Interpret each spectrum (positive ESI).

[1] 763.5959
(183.976 | 1.00),(184.995 | 0.44) C2H6N2O6P+,(185.999 | 0.33),(187.006 | 0.05).
What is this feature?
Tentatively the lipid PC 33:1 (C41H80NO8P, [M+NH4]+). Confidence 0.57. It comes off at 17.3 min.

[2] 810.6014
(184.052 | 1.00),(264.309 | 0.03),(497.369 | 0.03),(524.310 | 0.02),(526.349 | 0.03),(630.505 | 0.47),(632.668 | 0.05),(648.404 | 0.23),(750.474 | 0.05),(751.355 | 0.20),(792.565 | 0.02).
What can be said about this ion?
Tentatively the lipid PC 38:4 (C46H84NO8P, [M+H]+). Confidence 0.53. It comes off at 17.3 min.

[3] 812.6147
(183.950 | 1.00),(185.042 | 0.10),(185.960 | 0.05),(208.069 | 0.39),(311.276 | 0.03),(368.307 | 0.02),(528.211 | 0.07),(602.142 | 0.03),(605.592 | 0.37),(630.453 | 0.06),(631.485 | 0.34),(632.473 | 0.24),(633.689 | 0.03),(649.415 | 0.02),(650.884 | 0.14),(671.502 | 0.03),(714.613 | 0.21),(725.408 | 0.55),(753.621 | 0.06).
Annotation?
Ion formula probably C46H87NO8P+. A better scan would help confirm this. Some main peaks are unassigned, so the spectrum may be mixed. It comes off at 17.4 min.

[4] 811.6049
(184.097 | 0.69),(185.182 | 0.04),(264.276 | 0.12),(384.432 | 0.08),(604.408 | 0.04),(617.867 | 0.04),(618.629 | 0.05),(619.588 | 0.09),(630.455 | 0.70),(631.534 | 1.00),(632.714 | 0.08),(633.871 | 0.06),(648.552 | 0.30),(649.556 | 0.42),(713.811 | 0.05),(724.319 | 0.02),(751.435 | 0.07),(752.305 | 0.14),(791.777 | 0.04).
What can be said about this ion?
Tentatively the lipid PC 38:4 (C46H84NO8P, [M+H]+). What was isolated is the M+1 isotope of that ion. Confidence 0.60. It comes off at 17.6 min.

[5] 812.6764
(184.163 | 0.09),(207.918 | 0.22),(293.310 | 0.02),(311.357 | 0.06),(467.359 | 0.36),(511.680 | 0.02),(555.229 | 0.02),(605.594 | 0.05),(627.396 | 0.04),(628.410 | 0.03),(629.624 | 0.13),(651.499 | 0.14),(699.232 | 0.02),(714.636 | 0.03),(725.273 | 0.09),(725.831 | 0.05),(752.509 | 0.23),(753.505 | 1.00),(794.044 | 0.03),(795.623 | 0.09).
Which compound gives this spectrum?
Ion formula probably C49H91NNaO6+. This ion alone may not settle the call. Some main peaks are unassigned, so the spectrum may be mixed. It comes off at 20.1 min.

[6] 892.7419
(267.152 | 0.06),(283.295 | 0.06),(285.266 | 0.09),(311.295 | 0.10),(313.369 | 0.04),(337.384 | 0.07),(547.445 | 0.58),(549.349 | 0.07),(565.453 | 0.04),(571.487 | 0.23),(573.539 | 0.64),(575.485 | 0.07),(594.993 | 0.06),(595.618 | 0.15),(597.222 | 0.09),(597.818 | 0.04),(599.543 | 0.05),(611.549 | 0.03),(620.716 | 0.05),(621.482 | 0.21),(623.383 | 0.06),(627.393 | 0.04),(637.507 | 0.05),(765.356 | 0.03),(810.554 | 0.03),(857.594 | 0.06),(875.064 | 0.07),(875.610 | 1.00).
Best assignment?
Ion formula probably C57H98NO6+. Some main peaks are unassigned, so the spectrum may be mixed. It comes off at 20.5 min.

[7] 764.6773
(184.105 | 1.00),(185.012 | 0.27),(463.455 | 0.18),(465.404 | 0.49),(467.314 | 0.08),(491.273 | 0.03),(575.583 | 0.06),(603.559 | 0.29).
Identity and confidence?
Ion formula probably C47H90NO6+. A better scan would help confirm this. It comes off at 20.6 min.

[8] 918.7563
(237.129 | 0.03),(257.088 | 0.05),(267.218 | 0.03),(293.232 | 0.03),(309.226 | 0.06) C15H33O6+,(311.239 | 0.10) C22H31O+,(367.236 | 0.04),(437.683 | 0.02),(483.587 | 0.02),(545.860 | 0.02),(573.532 | 1.00),(597.384 | 0.09),(599.541 | 0.13) C40H71O3+,(604.769 | 0.03),(621.619 | 0.10) C41H81O3+,(635.413 | 0.03),(647.398 | 0.13),(647.948 | 0.03),(662.568 | 0.09) C41H76NO5+,(732.138 | 0.03),(855.680 | 0.04),(883.689 | 0.08),(901.638 | 0.63).
What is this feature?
Ion formula probably C59H100NO6+. Class: Glycerolipids. Confidence 0.81. It comes off at 20.7 min.

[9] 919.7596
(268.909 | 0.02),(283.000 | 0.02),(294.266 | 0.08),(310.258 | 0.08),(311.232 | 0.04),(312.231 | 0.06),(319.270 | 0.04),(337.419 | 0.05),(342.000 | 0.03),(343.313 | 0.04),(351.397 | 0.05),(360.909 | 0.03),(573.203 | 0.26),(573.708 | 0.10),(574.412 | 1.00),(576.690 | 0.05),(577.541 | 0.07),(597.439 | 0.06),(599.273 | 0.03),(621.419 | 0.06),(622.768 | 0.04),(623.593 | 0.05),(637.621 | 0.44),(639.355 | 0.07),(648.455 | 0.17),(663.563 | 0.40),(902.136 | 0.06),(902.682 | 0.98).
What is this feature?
Ion formula probably C59H100NO6+. What was isolated is the M+1 isotope of that ion. Confidence 0.79. It comes off at 20.8 min.

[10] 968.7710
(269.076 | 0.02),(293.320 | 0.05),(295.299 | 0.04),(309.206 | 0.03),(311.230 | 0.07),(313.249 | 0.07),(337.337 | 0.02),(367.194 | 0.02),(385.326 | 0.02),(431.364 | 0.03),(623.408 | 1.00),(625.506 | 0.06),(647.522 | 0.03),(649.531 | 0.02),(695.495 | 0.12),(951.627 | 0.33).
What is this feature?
Ion formula probably C63H102NO6+. Some main peaks are unassigned, so the spectrum may be mixed. It comes off at 20.8 min.

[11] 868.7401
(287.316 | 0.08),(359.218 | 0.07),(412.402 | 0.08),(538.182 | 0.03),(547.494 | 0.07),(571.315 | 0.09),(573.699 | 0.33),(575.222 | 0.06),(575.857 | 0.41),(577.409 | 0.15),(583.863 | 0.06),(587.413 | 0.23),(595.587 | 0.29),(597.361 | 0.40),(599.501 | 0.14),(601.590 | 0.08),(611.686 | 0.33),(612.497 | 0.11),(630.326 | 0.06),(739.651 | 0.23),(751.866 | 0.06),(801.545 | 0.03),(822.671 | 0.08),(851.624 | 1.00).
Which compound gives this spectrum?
Ion formula probably C55H98NO6+. Some main peaks are unassigned, so the spectrum may be mixed. It comes off at 21.0 min.

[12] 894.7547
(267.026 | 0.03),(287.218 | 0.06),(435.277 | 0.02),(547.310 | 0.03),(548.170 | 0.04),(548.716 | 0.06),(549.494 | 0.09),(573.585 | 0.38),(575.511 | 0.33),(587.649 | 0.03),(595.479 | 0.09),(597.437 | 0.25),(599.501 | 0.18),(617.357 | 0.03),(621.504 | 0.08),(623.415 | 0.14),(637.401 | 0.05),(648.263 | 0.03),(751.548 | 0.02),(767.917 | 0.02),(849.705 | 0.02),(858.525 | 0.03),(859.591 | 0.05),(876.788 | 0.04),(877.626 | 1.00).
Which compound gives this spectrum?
Ion formula probably C57H100NO6+. Some main peaks are unassigned, so the spectrum may be mixed. It comes off at 21.1 min.

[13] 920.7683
(269.161 | 0.03),(293.272 | 0.04),(311.345 | 0.08),(313.282 | 0.05),(337.415 | 0.06),(339.269 | 0.09) C24H35O+,(401.095 | 0.03),(421.675 | 0.03),(567.636 | 0.04),(573.537 | 0.12) C42H69+,(574.518 | 0.29) C37H68NO3+,(575.435 | 0.77) C35H59O6+,(577.519 | 0.03),(599.472 | 0.21) C38H63O5+,(601.486 | 0.08) C38H65O5+,(621.190 | 0.03),(621.733 | 0.04),(622.408 | 0.03),(623.487 | 0.14),(625.639 | 0.06),(647.437 | 0.09),(649.443 | 0.20),(663.346 | 0.02),(664.962 | 0.03),(723.376 | 0.02),(805.189 | 0.03),(885.877 | 0.03),(903.566 | 1.00).
Annotation?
Ion formula probably C59H102NO6+. Confidence 0.74. It comes off at 21.2 min.

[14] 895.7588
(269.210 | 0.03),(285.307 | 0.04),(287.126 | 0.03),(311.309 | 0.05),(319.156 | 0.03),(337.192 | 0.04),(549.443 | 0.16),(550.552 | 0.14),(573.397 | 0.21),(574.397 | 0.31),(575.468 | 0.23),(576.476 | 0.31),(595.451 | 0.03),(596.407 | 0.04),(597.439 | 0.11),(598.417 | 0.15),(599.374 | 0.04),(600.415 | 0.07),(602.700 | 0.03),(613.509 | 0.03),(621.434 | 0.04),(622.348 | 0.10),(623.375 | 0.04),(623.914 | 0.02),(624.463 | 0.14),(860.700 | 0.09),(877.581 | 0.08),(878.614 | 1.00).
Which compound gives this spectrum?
Ion formula probably C57H100NO6+. What was isolated is the M+1 isotope of that ion. It comes off at 21.2 min.

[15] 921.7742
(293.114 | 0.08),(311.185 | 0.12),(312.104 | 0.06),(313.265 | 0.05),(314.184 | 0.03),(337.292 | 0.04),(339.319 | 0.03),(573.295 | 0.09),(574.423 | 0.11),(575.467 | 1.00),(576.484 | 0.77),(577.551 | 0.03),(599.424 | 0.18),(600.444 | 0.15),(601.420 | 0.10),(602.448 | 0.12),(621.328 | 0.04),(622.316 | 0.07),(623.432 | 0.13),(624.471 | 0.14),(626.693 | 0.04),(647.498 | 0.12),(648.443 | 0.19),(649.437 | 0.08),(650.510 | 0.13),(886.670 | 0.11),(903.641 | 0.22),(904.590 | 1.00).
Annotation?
Ion formula probably C59H102NO6+. What was isolated is the M+1 isotope of that ion. It comes off at 21.4 min.

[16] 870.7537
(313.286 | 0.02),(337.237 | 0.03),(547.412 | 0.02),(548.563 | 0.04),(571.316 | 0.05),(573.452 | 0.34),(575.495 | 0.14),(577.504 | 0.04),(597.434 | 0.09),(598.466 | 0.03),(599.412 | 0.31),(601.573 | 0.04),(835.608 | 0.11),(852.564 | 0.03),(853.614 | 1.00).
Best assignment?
Ion formula probably C55H100NO6+. Some main peaks are unassigned, so the spectrum may be mixed. It comes off at 21.4 min.

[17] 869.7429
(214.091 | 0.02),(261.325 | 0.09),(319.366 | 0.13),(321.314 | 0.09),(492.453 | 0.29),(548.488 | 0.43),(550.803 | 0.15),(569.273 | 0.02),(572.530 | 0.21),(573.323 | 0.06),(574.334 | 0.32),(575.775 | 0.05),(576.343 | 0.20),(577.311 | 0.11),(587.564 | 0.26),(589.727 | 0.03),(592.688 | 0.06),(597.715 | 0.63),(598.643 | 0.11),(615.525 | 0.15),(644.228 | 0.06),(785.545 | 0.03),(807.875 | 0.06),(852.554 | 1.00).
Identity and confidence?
Ion formula probably C55H98NO6+. What was isolated is the M+1 isotope of that ion. It comes off at 21.4 min.

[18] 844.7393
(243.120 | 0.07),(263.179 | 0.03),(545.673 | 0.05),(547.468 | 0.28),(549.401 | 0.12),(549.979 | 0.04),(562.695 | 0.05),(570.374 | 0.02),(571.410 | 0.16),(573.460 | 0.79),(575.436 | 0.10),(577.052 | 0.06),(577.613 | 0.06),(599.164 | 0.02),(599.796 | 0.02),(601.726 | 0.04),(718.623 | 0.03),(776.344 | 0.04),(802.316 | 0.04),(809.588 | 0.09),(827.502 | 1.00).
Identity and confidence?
Ion formula probably C53H98NO6+. Some main peaks are unassigned, so the spectrum may be mixed. It comes off at 21.4 min.

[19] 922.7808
(293.150 | 0.06),(294.164 | 0.03),(311.172 | 0.10),(312.238 | 0.07),(313.229 | 0.06),(314.279 | 0.04),(573.429 | 0.04),(574.448 | 0.09) C35H60NO5+,(575.494 | 0.62),(576.457 | 1.00) C35H62NO5+,(577.435 | 0.23),(578.483 | 0.03),(599.393 | 0.05),(600.407 | 0.09),(601.436 | 0.06),(602.457 | 0.06),(622.446 | 0.04),(623.444 | 0.09),(624.422 | 0.11),(625.477 | 0.06) C40H65O5+,(647.376 | 0.05),(648.396 | 0.16),(649.428 | 0.07),(650.452 | 0.07),(886.599 | 0.06),(887.611 | 0.04),(904.589 | 0.62),(905.652 | 0.37).
Which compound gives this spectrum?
Ion formula probably C59H104NO6+. Confidence 0.61. It comes off at 21.5 min.

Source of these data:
Sample origin: Mus musculus
Acquired on: LTQ-FT Thermo Scientific
Preparation in this study: Lipid droplets isolated from mouse liver, lipids extracted, diluted 1:50 for TG and 1:3 for phospholipids; reverse-phase C18 UHPLC (Hypersil GOLD) with positive ESI on LTQ-FT Ultra.
Treatment: fed high-fat diet
Genotype: wild type
Material: hepatocyte lipid droplets
Method: TG positive mode LC-MS, LTQ ion trap
Study: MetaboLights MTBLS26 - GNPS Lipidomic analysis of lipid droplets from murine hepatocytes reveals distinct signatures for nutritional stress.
Keywords: murine
Accession: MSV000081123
